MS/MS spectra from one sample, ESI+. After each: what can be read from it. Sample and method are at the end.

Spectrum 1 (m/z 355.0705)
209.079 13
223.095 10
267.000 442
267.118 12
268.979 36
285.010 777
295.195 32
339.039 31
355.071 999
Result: Reads as siloxane background ion. Confidence 0.95. Elutes at 821 s.

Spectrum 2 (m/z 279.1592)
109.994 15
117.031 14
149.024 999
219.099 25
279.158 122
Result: Ion C16H23O4+, likely [M+H]+ of C16H22O4; structure open. Likely class: Benzene and substituted derivatives. Confidence 0.85. Elutes at 825 s.
Annotated peaks: m/z 149.024 C8H5O3+ | m/z 279.158 precursor
Chance of each structure for C16H22O4 [M+H]+: Dibutyl phthalate, CCCCOC(=O)c1ccccc1C(=O)OCCCC, p=34% | Octyl hydrogen phthalate, CCCCCCCCOC(=O)c1ccccc1C(=O)O, p=6% | Diisobutyl phthalate, CC(C)COC(=O)c1ccccc1C(=O)OCC(C)C, p=5% | other, p=55%

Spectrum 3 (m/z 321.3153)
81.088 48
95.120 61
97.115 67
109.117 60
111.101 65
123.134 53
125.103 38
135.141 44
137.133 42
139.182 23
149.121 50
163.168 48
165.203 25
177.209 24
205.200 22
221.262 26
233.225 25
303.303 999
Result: Composition C22H41O+; not identified further. This scan alone may not settle the call. Elutes at 827 s.

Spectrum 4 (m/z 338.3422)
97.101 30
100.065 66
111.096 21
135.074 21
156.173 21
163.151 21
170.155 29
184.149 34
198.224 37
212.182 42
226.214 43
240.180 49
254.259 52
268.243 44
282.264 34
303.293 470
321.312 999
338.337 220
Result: Best ion formula, uncertain: C22H44NO+. Elutes at 830 s.

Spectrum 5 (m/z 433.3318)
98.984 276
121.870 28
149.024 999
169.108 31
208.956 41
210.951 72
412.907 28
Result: Best ion formula, uncertain: C27H45O4+. Confidence 0.58. Elutes at 830 s.
Annotated peaks: m/z 149.024 C8H5O3+
Chance of each structure for C27H44O4 [M+H]+: 2-O-decyl 1-O-nonyl benzene-1,2-dicarboxylate, CCCCCCCCCCOC(=O)c1ccccc1C(=O)OCCCCCCCCC, p=16% | other, p=84%

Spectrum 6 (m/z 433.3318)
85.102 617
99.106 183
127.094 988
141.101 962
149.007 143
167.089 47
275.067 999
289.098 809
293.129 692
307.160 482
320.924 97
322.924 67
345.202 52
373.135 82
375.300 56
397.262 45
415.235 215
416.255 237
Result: Best ion formula, uncertain: C27H45O4+. Much of the strong signal is not assigned to this ion. Elutes at 831 s.

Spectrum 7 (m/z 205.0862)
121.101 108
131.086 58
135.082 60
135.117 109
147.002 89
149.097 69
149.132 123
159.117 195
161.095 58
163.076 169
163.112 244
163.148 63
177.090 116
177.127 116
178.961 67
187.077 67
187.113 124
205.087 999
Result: Composition C12H13O3+; not identified further. This scan alone may not settle the call. Elutes at 831 s.

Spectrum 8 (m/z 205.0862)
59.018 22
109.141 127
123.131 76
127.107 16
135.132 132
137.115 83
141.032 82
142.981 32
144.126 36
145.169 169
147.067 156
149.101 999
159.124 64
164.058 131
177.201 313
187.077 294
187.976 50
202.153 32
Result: Composition C12H13O3+; not identified further. This scan alone may not settle the call. Much of the strong signal is not assigned to this ion. Elutes at 832 s.

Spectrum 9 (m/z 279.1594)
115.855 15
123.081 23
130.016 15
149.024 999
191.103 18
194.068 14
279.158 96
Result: Tentatively Dibutyl phthalate, CCCCOC(=O)c1ccccc1C(=O)OCCCC or a related isomer (C16H22O4, [M+H]+). Likely class: Benzene and substituted derivatives. Confidence 0.52. Elutes at 833 s.
Annotated peaks: m/z 149.024 C8H5O3+ | m/z 279.158 precursor
Chance of each structure for C16H22O4 [M+H]+: Dibutyl phthalate, CCCCOC(=O)c1ccccc1C(=O)OCCCC, p=52% | Octyl hydrogen phthalate, CCCCCCCCOC(=O)c1ccccc1C(=O)O, p=4% | Diisobutyl phthalate, CC(C)COC(=O)c1ccccc1C(=O)OCC(C)C, p=4% | other, p=40%

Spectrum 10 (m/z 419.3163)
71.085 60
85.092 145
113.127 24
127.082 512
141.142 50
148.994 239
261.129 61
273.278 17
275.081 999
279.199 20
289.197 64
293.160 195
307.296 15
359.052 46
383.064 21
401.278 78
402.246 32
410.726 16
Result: Best ion formula, uncertain: C26H43O4+. This scan alone may not settle the call. Much of the strong signal is not assigned to this ion. Elutes at 835 s.

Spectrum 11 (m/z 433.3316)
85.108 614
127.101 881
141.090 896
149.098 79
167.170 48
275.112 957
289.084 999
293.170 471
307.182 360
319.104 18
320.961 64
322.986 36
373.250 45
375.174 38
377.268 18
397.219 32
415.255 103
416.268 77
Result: Best ion formula, uncertain: C27H45O4+. This scan alone may not settle the call. Much of the strong signal is not assigned to this ion. Elutes at 840 s.

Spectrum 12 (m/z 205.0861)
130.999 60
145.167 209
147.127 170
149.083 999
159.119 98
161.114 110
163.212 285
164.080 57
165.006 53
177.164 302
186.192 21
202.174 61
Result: Best ion formula, uncertain: C12H13O3+. This scan alone may not settle the call. Much of the strong signal is not assigned to this ion. Elutes at 841 s.

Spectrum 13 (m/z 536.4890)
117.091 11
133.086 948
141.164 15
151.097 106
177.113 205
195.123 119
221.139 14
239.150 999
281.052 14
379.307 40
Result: Fragments with one fitting formula: 151.097 C6H15O4+, 133.086 C6H13O3+. Elutes at 841 s.

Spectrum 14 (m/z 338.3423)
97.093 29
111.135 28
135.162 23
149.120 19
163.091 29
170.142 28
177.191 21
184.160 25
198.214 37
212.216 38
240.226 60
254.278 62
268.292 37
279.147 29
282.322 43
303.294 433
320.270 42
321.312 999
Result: Composition C22H44NO+; not identified further. This scan alone may not settle the call. Elutes at 843 s.

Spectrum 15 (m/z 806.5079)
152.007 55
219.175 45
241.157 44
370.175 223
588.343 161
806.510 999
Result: Tentatively CC(C)Cc1cc(Cn2c(=O)n(Cc3cc(CC(C)C)c(O)c(C(C)(C)C)c3)c(=O)n(Cc3cc(CC(C)C)c(O)c(C(C)(C)C)c3)c2=O)cc(C(C)(C)C)c1O or a related isomer (C48H69N3O6, [M+Na]+). Likely class: Benzene and substituted derivatives. Confidence 0.51. Elutes at 851 s.
Annotated peaks: m/z 152.007 C3H3N3NaO3+ | m/z 219.175 C15H23O+ | m/z 241.157 C15H22NaO+ | m/z 370.175 C18H25N3NaO4+ | m/z 806.510 precursor
Chance of each structure for C48H69N3O6 [M+Na]+: Irganox 3114, CC(C)(C)c1cc(Cn2c(=O)n(Cc3cc(C(C)(C)C)c(O)c(C(C)(C)C)c3)c(=O)n(Cc3cc(C(C)(C)C)c(O)c(C(C)(C)C)c3)c2=O)cc(C(C)(C)C)c1O, p=30% | CC(C)Cc1cc(Cn2c(=O)n(Cc3cc(CC(C)C)c(O)c(C(C)(C)C)c3)c(=O)n(Cc3cc(CC(C)C)c(O)c(C(C)(C)C)c3)c2=O)cc(C(C)(C)C)c1O, p=3% | other, p=67%

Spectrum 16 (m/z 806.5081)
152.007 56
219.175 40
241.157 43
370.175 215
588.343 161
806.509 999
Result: Tentatively CC(C)Cc1cc(Cn2c(=O)n(Cc3cc(CC(C)C)c(O)c(C(C)(C)C)c3)c(=O)n(Cc3cc(CC(C)C)c(O)c(C(C)(C)C)c3)c2=O)cc(C(C)(C)C)c1O or a related isomer (C48H69N3O6, [M+Na]+). Likely class: Benzene and substituted derivatives. Confidence 0.51. Elutes at 861 s.
Annotated peaks: m/z 152.007 C3H3N3NaO3+ | m/z 219.175 C15H23O+ | m/z 241.157 C15H22NaO+ | m/z 370.175 C18H25N3NaO4+ | m/z 806.509 precursor
Chance of each structure for C48H69N3O6 [M+Na]+: Irganox 3114, CC(C)(C)c1cc(Cn2c(=O)n(Cc3cc(C(C)(C)C)c(O)c(C(C)(C)C)c3)c(=O)n(Cc3cc(C(C)(C)C)c(O)c(C(C)(C)C)c3)c2=O)cc(C(C)(C)C)c1O, p=30% | CC(C)Cc1cc(Cn2c(=O)n(Cc3cc(CC(C)C)c(O)c(C(C)(C)C)c3)c(=O)n(Cc3cc(CC(C)C)c(O)c(C(C)(C)C)c3)c2=O)cc(C(C)(C)C)c1O, p=3% | other, p=67%

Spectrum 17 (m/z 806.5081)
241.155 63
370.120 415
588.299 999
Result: Best ion formula, uncertain: C48H69N3NaO6+. This scan alone may not settle the call. Elutes at 861 s.

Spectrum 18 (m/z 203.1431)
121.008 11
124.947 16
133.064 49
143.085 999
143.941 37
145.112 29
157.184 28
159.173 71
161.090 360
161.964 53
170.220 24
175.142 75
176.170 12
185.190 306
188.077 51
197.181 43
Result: Best ion formula, uncertain: C14H19O+. Confidence 0.63. Elutes at 864 s.
Annotated peaks: m/z 133.064 C9H9O+ loss of C5H10 | m/z 143.085 C11H11+ loss of C3H8O

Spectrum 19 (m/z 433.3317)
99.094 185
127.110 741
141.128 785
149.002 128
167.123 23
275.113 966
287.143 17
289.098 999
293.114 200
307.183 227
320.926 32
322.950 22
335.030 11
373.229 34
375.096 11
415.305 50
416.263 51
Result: Best ion formula, uncertain: C27H45O4+. This scan alone may not settle the call. Much of the strong signal is not assigned to this ion. Elutes at 868 s.

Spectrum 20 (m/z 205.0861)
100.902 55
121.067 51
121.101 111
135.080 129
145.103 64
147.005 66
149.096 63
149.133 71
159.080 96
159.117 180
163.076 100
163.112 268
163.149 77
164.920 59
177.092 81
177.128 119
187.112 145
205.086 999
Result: Best ion formula, uncertain: C12H13O3+. This scan alone may not settle the call. Elutes at 874 s.

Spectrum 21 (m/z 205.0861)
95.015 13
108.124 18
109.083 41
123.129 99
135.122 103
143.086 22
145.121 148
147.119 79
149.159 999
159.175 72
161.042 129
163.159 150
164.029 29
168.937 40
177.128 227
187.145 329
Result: Best ion formula, uncertain: C12H13O3+. This scan alone may not settle the call. Much of the strong signal is not assigned to this ion. Elutes at 875 s.

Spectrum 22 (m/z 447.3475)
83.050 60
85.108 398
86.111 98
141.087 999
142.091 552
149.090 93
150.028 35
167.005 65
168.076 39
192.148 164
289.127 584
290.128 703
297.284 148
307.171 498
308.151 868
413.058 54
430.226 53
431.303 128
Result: Best ion formula, uncertain: C28H47O4+. Much of the strong signal is not assigned to this ion. Elutes at 876 s.

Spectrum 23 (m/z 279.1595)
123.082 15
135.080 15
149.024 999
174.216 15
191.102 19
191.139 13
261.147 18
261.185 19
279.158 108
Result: Tentatively Dibutyl phthalate, CCCCOC(=O)c1ccccc1C(=O)OCCCC or a related isomer (C16H22O4, [M+H]+). Likely class: Benzene and substituted derivatives. Confidence 0.52. Elutes at 877 s.
Annotated peaks: m/z 149.024 C8H5O3+ | m/z 279.158 precursor
Chance of each structure for C16H22O4 [M+H]+: Dibutyl phthalate, CCCCOC(=O)c1ccccc1C(=O)OCCCC, p=52% | Diisobutyl phthalate, CC(C)COC(=O)c1ccccc1C(=O)OCC(C)C, p=7% | Octyl hydrogen phthalate, CCCCCCCCOC(=O)c1ccccc1C(=O)O, p=5% | other, p=36%

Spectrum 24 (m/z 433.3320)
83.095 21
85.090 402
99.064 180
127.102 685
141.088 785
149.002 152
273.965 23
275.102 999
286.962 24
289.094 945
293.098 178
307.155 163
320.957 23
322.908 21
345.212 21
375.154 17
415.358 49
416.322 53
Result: Best ion formula, uncertain: C27H45O4+. This scan alone may not settle the call. Much of the strong signal is not assigned to this ion. Elutes at 878 s.

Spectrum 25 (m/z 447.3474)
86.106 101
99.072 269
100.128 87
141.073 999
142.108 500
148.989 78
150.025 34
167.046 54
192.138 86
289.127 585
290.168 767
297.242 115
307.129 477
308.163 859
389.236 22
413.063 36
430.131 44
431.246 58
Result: Best ion formula, uncertain: C28H47O4+. Much of the strong signal is not assigned to this ion. Elutes at 883 s.

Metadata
Sample origin: Homo sapiens
Mass spectrometer: LTQ Velos ETD
Preparation in this study: Modified Folch (MPLEx) extraction of 200 µL CSF; lipids reconstituted in methanol, CSH C18 UPLC, Velos-ETD Orbitrap, positive mode, HCD and CID fragmentation.
Clinical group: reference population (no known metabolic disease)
Method: lipidomics LC-MS/MS positive mode
Material: cerebrospinal fluid
Project: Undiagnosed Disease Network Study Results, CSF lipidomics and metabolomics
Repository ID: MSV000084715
